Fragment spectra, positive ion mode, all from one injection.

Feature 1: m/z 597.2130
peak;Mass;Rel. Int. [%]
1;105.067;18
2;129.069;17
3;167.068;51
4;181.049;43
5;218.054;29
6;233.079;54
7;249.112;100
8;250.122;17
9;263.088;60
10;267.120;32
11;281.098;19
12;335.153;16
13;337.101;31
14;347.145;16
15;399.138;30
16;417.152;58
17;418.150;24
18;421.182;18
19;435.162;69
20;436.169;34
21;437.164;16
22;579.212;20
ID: C28H37O14+; most likely C28H36O14 as [M+H]+. No structure assigned. This scan alone may not settle the call. Elutes at 170 s.

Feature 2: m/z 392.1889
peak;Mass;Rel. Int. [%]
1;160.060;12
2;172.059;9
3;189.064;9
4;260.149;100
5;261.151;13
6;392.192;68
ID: C18H26N5O5+; most likely C18H25N5O5 as [M+H]+. No structure assigned. This scan alone may not settle the call. Elutes at 171 s.
Chance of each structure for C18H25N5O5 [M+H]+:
CCCCCC(O)c1cnc2c3ncn(C4OC(CO)C(O)C4O)c3ncn12 (in silico) (0.16)
CCCCCC(O)C#Cc1nc(N)c2ncn(C3OC(CO)C(O)C3O)c2n1 (0.09)
other (0.75)

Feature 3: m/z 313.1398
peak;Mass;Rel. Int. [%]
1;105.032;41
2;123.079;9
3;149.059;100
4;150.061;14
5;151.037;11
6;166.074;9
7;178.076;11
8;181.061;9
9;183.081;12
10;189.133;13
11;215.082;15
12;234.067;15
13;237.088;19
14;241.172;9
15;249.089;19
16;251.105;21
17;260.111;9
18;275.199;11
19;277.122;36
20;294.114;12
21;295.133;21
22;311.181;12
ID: Best ion formula, uncertain: C19H21O4+. This scan alone may not settle the call. Elutes at 171 s.

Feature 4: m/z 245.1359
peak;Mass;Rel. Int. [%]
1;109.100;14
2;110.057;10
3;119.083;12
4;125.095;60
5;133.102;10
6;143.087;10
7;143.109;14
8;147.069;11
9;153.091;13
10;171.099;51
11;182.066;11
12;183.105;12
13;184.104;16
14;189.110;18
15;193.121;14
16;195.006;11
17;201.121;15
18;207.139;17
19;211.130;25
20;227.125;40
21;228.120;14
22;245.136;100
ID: Best ion formula, uncertain: C12H21O5+. This scan alone may not settle the call. Elutes at 172 s.

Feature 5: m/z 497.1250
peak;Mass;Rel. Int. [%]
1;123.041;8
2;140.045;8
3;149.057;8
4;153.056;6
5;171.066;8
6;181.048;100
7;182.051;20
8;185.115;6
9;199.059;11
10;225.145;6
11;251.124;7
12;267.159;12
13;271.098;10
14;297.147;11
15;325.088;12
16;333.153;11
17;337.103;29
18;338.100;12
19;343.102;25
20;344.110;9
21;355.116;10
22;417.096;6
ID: C22H25O13+; most likely C22H24O13 as [M+H]+. No structure assigned. This scan alone may not settle the call. Elutes at 173 s.
Chance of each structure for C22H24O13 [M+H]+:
COc1cc(C(=O)OCC2OC(Oc3ccc(O)c(C(=O)O)c3)C(O)C(O)C2O)cc(OC)c1O (0.06)
COc1cc(C(=O)OCC2OC(Oc3cc(C(=O)O)ccc3O)C(O)C(O)C2O)cc(OC)c1O (0.04)
other (0.90)

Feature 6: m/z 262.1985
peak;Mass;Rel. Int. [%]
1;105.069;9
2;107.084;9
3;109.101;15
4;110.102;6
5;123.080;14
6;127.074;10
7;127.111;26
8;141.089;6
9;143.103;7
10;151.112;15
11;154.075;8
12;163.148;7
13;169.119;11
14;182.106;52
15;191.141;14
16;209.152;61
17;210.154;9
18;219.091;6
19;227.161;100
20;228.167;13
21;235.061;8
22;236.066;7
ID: C13H28NO4+; most likely C13H24O4 as [M+NH4]+. No structure assigned. This scan alone may not settle the call. Elutes at 173 s.

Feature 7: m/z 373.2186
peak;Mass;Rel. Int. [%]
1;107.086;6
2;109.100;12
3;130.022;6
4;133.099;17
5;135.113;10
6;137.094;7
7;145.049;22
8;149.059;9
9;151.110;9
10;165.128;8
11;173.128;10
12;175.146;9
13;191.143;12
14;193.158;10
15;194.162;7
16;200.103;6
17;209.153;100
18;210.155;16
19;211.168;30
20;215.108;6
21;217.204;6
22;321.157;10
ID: Best ion formula, uncertain: C19H33O7+. Elutes at 177 s.

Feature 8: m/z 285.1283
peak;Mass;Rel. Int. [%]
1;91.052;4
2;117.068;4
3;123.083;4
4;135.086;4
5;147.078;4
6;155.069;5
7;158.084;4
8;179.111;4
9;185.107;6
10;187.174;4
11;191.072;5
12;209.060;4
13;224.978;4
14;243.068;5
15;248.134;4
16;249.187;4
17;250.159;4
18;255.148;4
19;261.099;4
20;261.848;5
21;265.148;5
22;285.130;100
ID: Best ion formula, uncertain: C12H22NaO6+. Another ion of the same compound would help confirm this. Elutes at 178 s.

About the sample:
Source: Homo sapiens
Mass spectrometer: maXis
Preparation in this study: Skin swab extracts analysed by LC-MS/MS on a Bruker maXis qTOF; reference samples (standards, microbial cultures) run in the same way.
Run details: material: skin swab
Project: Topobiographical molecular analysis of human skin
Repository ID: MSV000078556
